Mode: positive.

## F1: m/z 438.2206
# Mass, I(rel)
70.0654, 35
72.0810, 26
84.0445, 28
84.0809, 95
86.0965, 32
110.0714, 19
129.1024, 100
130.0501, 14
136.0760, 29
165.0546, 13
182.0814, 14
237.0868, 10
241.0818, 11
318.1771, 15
By mass alone: 136.0760 C8H10NO+, 130.0501 C5H8NO3+, 129.1024 C6H13N2O+, 110.0714 C5H8N3+, 86.0965 C5H12N+, 84.0809 C5H10N+, 84.0445 C4H6NO+, 72.0810 C4H10N+, 70.0654 C4H8N+. Often a marker: 136.0760 (tyrosine immonium), 110.0714 (histidine immonium), 86.0965 (leucine or isoleucine immonium); isomers are possible. Retention 0.3 min.

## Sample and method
Organism: Bacteroides cellulosilyticus
Mass spectrometer: Q Exactive
Preparation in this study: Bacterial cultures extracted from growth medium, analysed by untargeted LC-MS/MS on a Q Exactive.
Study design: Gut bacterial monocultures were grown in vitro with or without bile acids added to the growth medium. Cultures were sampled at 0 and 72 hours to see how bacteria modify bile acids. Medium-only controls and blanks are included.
Treatment: bile acids added
Material: bacterial culture
Strain: G001318345 | Bacteroides cellulosilyticus DSM 14838
Time: 72 h
Dataset: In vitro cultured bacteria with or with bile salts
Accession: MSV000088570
